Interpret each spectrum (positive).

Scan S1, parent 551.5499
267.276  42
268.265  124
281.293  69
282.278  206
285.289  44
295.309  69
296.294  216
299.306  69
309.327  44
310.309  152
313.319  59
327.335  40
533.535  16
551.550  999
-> [M+H]+ of C35H70N2O2; a weak lead is N-[2-(hexadecanoylamino)ethyl]heptadecanamide, CCCCCCCCCCCCCCCCC(=O)NCCNC(=O)CCCCCCCCCCCCCCC or something close to it. Class: Fatty Acyls. It comes off at 7.4 min.
Ranked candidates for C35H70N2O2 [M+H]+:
  N-[2-(hexadecanoylamino)ethyl]heptadecanamide, CCCCCCCCCCCCCCCCC(=O)NCCNC(=O)CCCCCCCCCCCCCCC (57%)
  N-[3-(hexadecanoylamino)propyl]hexadecanamide, CCCCCCCCCCCCCCCC(=O)NCCCNC(=O)CCCCCCCCCCCCCCC (8%)
  not listed (35%)
Fragment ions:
  m/z 268.265 C17H34NO+
  m/z 282.278 C18H36NO+
  m/z 285.289 C17H37N2O+
  m/z 296.294 C19H38NO+
  m/z 299.306 C18H39N2O+
  m/z 309.327 C20H41N2+
  m/z 310.309 C20H40NO+
  m/z 551.550 C35H71N2O2+ (precursor)

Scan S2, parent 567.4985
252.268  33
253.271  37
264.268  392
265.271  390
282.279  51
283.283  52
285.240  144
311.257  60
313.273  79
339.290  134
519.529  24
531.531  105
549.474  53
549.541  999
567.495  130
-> Composition C35H67O5+; not identified further. Much of the strong signal is not assigned to this ion. It comes off at 7.5 min.

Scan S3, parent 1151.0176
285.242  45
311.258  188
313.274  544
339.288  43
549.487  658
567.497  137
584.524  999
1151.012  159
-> Best ion formula, uncertain: C70H136NO10+. This ion alone may not settle the call. Much of the strong signal is not assigned to this ion. It comes off at 7.6 min.

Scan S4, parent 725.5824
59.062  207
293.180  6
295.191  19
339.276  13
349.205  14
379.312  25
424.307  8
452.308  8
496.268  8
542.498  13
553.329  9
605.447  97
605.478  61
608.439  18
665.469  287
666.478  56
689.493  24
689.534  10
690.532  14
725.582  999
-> Composition C45H77N2O5+; not identified further. This ion alone may not settle the call. It comes off at 7.6 min.

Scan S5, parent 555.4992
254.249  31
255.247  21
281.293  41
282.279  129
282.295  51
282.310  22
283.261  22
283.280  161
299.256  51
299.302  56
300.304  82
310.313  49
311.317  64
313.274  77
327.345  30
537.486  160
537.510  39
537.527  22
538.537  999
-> Composition C34H67O5+; not identified further. A better scan would help confirm this. Much of the strong signal is not assigned to this ion. It comes off at 7.6 min.

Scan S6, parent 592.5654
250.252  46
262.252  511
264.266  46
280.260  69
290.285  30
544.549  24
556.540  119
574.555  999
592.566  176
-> Tentatively the lipid Cer 38:2;O2 (C38H73NO3, [M+H]+). It comes off at 7.6 min.
Fragment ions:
  m/z 250.252 C17H32N+
  m/z 262.252 C18H32N+
  m/z 574.555 C38H72NO2+ (loss of H2O)
  m/z 592.566 C38H74NO3+ (precursor)

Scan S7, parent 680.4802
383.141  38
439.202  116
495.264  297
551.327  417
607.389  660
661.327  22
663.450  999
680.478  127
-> Composition C42H67NO4P+; not identified further. Class: Organic phosphoric acids and derivatives. It comes off at 7.7 min.
Fragment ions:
  m/z 439.202 C26H32O4P+
  m/z 495.264 C30H40O4P+
  m/z 551.327 C34H48O4P+
  m/z 607.389 C38H56O4P+ (loss of C4H11N)
  m/z 680.478 C42H67NO4P+ (precursor)

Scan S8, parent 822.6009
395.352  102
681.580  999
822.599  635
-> Composition C47H85NO8P+; not identified further. It comes off at 7.7 min.

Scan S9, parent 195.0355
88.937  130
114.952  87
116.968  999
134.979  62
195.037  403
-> Reads as inorganic or metal-containing ion. It comes off at 7.7 min.

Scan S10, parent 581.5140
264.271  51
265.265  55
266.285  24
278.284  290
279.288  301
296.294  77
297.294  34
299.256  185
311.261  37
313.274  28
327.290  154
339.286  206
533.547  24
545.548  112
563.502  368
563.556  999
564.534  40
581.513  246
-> Best ion formula, uncertain: C36H69O5+. Much of the strong signal is not assigned to this ion. It comes off at 7.7 min.

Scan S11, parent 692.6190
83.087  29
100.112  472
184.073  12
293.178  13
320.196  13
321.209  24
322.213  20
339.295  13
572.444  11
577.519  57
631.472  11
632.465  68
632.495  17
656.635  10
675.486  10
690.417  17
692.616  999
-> Likely formula C43H81NO5 ([M+H]+, ion C43H82NO5+). It comes off at 7.7 min.
Fragment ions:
  m/z 83.087 C6H11+
  m/z 100.112 C6H14N+
  m/z 577.519 C37H69O4+
  m/z 692.616 C43H82NO5+ (precursor)

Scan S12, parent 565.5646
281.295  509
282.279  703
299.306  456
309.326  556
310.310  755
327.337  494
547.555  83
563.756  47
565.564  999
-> [M+H]+ of C36H72N2O2; probably N-[2-(hexadecanoylamino)ethyl]octadecanamide, CCCCCCCCCCCCCCCCCC(=O)NCCNC(=O)CCCCCCCCCCCCCCC or a near isomer. Class: Fatty Acyls. It comes off at 7.7 min.
Ranked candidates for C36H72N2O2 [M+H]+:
  N-[2-(hexadecanoylamino)ethyl]octadecanamide, CCCCCCCCCCCCCCCCCC(=O)NCCNC(=O)CCCCCCCCCCCCCCC (73%)
  not listed (27%)
Fragment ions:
  m/z 281.295 C18H37N2+
  m/z 282.279 C18H36NO+
  m/z 299.306 C18H39N2O+
  m/z 309.326 C20H41N2+
  m/z 310.310 C20H40NO+
  m/z 327.337 C20H43N2O+
  m/z 547.555 C36H71N2O+ (loss of H2O)
  m/z 565.564 C36H73N2O2+ (precursor)

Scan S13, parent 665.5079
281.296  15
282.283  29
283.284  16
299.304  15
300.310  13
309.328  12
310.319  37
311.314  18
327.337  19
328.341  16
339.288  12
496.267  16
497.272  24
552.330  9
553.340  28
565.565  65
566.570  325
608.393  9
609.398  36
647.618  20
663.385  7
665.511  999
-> Composition C41H70NaO5+; not identified further. This ion alone may not settle the call. It comes off at 7.7 min.

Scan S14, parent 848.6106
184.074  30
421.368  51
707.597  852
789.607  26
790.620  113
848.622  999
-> Composition C49H87NO8P+; not identified further. It comes off at 7.8 min.

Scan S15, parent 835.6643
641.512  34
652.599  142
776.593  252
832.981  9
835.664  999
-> Likely the lipid SM 42:2;O2 (C47H93N2O6P, [M+Na]+). It comes off at 7.9 min.
Fragment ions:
  m/z 776.593 C44H84NNaO6P+ (loss of C3H9N)
  m/z 835.664 C47H93N2NaO6P+ (precursor)

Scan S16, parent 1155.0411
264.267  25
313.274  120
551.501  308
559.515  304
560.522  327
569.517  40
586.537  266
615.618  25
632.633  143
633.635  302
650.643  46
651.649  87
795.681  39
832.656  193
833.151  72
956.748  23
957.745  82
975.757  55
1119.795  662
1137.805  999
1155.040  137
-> Best ion formula, uncertain: C70H140NO10+. This ion alone may not settle the call. Much of the strong signal is not assigned to this ion. It comes off at 8.0 min.

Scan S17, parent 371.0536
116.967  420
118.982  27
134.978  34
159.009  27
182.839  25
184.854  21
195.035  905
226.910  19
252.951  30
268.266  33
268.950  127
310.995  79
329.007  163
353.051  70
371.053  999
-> Reads as metal adduct ion. It comes off at 8.0 min.

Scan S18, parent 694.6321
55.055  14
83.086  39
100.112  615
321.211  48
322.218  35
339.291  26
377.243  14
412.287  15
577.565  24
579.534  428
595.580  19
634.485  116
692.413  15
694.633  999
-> Best ion formula, uncertain: C43H84NO5+. It comes off at 8.0 min.
Fragment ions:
  m/z 83.086 C6H11+
  m/z 100.112 C6H14N+
  m/z 339.291 C21H39O3+
  m/z 579.534 C37H71O4+
  m/z 694.633 C43H84NO5+ (precursor)

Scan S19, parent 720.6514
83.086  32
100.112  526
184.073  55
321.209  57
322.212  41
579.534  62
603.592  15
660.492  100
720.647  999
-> Best ion formula, uncertain: C45H86NO5+. It comes off at 8.1 min.
Ranked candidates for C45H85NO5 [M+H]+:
  CCCCCCCCC=CCCCCCCCC(=O)OCC(COCCN(CC)CC)OC(=O)CCCCCCCC=CCCCCCCCC (25%)
  not listed (75%)
Fragment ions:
  m/z 83.086 C6H11+
  m/z 100.112 C6H14N+
  m/z 184.073 C9H12O4+•
  m/z 579.534 C37H71O4+
  m/z 720.647 C45H86NO5+ (precursor)

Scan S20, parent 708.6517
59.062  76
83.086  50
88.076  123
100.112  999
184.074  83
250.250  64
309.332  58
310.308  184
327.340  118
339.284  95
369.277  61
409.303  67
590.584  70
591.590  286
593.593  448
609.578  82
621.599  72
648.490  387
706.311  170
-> By mass alone: 100.112 C6H14N+, 88.076 C4H10NO+. It comes off at 8.3 min.

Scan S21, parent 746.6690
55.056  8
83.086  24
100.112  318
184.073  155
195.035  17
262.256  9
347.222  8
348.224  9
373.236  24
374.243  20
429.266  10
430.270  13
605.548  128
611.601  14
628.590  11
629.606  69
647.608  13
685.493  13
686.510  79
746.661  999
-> By mass alone: 100.112 C6H14N+, 83.086 C6H11+. It comes off at 8.3 min.

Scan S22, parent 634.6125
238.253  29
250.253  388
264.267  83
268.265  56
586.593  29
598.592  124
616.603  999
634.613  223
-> Likely formula C41H79NO3 ([M+H]+, ion C41H80NO3+). Class: Sphingolipids. It comes off at 8.3 min.
Fragment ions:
  m/z 250.253 C17H32N+
  m/z 268.265 C17H34NO+
  m/z 598.592 C41H76NO+ (loss of 2 H2O)
  m/z 616.603 C41H78NO2+ (loss of H2O)
  m/z 634.613 C41H80NO3+ (precursor)

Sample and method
Organism or sample type: Homo sapiens
Material: cultured liver cells
Method: positive mode QTOF
Strain: Huh-7
Dataset: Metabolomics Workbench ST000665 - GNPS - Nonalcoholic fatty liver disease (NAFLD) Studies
Keywords: Metabolomics Workbench, ST000665, MS analysis
MassIVE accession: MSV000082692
